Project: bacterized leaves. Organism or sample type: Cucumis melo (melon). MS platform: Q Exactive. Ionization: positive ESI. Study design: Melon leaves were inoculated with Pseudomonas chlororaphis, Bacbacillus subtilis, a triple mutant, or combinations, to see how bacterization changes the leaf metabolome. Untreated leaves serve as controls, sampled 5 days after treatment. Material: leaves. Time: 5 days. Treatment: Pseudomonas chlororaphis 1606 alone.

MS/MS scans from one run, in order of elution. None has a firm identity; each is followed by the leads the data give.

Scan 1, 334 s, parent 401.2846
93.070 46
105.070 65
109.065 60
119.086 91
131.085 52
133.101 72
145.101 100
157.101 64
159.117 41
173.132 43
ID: Ranked ion formulas (unconfirmed): C29H37O+ (score 0.90, explains 100%). Assuming C29H37O+: peaks explained: 173.132 C13H17+, 159.117 C12H15+, 157.101 C12H13+, 145.101 C11H13+, 133.101 C10H13+, 131.085 C10H11+, 119.086 C9H11+, 109.065 C7H9O+, 105.070 C8H9+, 93.070 C7H9+. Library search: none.

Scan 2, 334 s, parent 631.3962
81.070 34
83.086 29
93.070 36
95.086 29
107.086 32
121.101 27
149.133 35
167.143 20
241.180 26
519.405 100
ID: Low-mass fragments fit 167.143 C11H19O+, 149.133 C11H17+, 121.101 C9H13+, 107.086 C8H11+, 95.086 C7H11+, 93.070 C7H9+, 83.086 C6H11+, 81.070 C6H9+. Ranked ion formulas (unconfirmed): C35H55N2O8+ (score 0.49, explains 92%). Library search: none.

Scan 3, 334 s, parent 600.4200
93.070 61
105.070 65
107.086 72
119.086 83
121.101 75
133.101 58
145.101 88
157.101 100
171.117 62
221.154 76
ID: Low-mass fragments fit 171.117 C13H15+, 157.101 C12H13+, 145.101 C11H13+, 133.101 C10H13+, 121.101 C9H13+, 119.086 C9H11+, 107.086 C8H11+, 105.070 C8H9+, 93.070 C7H9+. No confident formula. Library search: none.

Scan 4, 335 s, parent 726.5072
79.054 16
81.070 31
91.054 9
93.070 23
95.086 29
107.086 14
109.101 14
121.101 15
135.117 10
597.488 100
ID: Tentatively CCC=CCC=CCC=CCCCCCCCC(=O)OC(COC(=O)CCCCCCCC=CCC=CCCCCC)COP(=O)(O)OC or a related isomer (C40H69O8P, [M+NH4]+).
Peak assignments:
m/z 79.054 C6H7+
m/z 81.070 C6H9+
m/z 91.054 C7H7+
m/z 93.070 C7H9+
m/z 95.086 C7H11+
m/z 107.086 C8H11+
m/z 109.101 C8H13+
m/z 121.101 C9H13+
m/z 135.117 C10H15+
Structure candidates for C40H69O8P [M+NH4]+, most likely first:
0.66 CCC=CCC=CCC=CCCCCCCCC(=O)OC(COC(=O)CCCCCCCC=CCC=CCCCCC)COP(=O)(O)OC
0.04 CCC=CCC=CCC=CCCCCCCCCCC(=O)OC(COC(=O)CCCCCCCC=CCC=CCCC)COP(=O)(O)OC
0.30 none of these

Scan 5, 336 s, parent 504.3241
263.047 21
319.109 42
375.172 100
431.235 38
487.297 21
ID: Tentatively CC(C)(C)c1cc2c(c(C(C)(C)C)c1)OP(=O)(O)Oc1c(cc(C(C)(C)C)cc1C(C)(C)C)C2 (C29H43O4P, [M+NH4]+).
Peak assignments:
m/z 263.047 C13H12O4P+
m/z 319.109 C17H20O4P+
m/z 375.172 C21H28O4P+
m/z 431.235 C25H36O4P+ (C4H11N lost)
m/z 487.297 C29H44O4P+ (NH3 lost)
Structure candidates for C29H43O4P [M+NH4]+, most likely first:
0.63 CC(C)(C)c1cc2c(c(C(C)(C)C)c1)OP(=O)(O)Oc1c(cc(C(C)(C)C)cc1C(C)(C)C)C2
0.37 none of these

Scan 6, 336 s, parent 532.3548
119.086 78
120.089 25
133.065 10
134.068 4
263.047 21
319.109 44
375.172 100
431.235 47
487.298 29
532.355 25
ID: Losses from the precursor: C2H7N to 487.298. Low-mass fragments fit 119.086 C9H11+. No confident formula. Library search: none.

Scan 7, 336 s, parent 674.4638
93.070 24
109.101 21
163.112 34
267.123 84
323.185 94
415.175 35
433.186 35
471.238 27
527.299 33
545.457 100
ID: Likely CC(C)(C)c1cc(CCC(=O)OCC(CO)(CO)COC(=O)CCc2cc(C(C)(C)C)c(O)c(C(C)(C)C)c2)cc(C(C)(C)C)c1O (C39H60O8, [M+NH4]+). Likely class: Benzene and substituted derivatives. A better scan would help confirm this.
Peak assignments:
m/z 93.070 C7H9+
m/z 109.101 C8H13+
m/z 163.112 C11H15O+
m/z 267.123 C14H19O5+
m/z 323.185 C18H27O5+
m/z 433.186 C23H29O8+
m/z 545.457 C35H61O4+
Structure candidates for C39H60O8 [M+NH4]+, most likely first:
0.72 CC(C)(C)c1cc(CCC(=O)OCC(CO)(CO)COC(=O)CCc2cc(C(C)(C)C)c(O)c(C(C)(C)C)c2)cc(C(C)(C)C)c1O
0.28 none of these

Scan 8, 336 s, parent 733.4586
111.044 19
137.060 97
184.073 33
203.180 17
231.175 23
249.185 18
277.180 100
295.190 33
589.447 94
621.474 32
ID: Low-mass fragments fit 111.044 C6H7O2+. No confident formula. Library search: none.

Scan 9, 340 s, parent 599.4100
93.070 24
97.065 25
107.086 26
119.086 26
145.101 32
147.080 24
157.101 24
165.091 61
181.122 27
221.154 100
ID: Best ion formula, uncertain: C40H55O4+.
Peak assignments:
m/z 93.070 C7H9+
m/z 97.065 C6H9O+
m/z 107.086 C8H11+
m/z 119.086 C9H11+
m/z 145.101 C11H13+
m/z 147.080 C10H11O+
m/z 157.101 C12H13+
m/z 165.091 C10H13O2+
m/z 181.122 C11H17O2+
m/z 221.154 C14H21O2+

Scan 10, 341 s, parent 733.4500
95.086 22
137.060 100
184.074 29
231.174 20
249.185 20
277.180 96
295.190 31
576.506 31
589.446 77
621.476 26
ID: Low-mass fragments fit 95.086 C7H11+. No confident formula. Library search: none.

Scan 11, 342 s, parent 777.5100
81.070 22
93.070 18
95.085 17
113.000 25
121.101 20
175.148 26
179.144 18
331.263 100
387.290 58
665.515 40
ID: Low-mass fragments fit 121.101 C9H13+, 95.085 C7H11+, 93.070 C7H9+, 81.070 C6H9+. No confident formula. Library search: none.

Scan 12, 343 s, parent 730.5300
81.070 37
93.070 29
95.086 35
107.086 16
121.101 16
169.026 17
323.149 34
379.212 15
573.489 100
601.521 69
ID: Ranked ion formulas (unconfirmed): C40H76NO8S+ (score 0.88, explains 95%). Top candidate: [M+H]+ of C40H75NO8S. Assuming C40H76NO8S+: main product ions: 573.489 C37H65O4+, 379.212 C21H31O6+, 323.149 C17H23O6+, 121.101 C9H13+, 107.086 C8H11+, 95.086 C7H11+, 93.070 C7H9+, 81.070 C6H9+. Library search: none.

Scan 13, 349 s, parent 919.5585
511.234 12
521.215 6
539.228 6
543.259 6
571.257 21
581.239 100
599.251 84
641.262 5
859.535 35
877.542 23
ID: Best ion formula, uncertain: C55H75N4O8+.
Peak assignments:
m/z 539.228 C31H31N4O5+
m/z 543.259 C31H35N4O5+
m/z 581.239 C33H33N4O6+
m/z 599.251 C33H35N4O7+
m/z 641.262 C35H37N4O8+
m/z 859.535 C53H71N4O6+ (C2H4O2 lost)

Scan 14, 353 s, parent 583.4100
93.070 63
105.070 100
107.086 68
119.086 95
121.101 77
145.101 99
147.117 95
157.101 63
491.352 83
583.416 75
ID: Low-mass fragments fit 157.101 C12H13+, 147.117 C11H15+, 145.101 C11H13+, 121.101 C9H13+, 119.086 C9H11+, 107.086 C8H11+, 105.070 C8H9+, 93.070 C7H9+. Ranked ion formulas (unconfirmed): C35H55N2O5+ (score 0.14, explains 95%). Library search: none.

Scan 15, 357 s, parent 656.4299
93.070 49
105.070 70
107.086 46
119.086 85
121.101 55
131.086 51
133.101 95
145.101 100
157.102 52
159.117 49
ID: Ranked ion formulas (unconfirmed): C35H63NO8P+ (score 0.56, explains 100%). Top candidate: [M+H]+ of C35H62NO8P. Assuming C35H63NO8P+: fragment formulas: 159.117 C12H15+, 157.102 C12H13+, 145.101 C11H13+, 133.101 C10H13+, 131.086 C10H11+, 121.101 C9H13+, 119.086 C9H11+, 107.086 C8H11+, 105.070 C8H9+, 93.070 C7H9+. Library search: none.
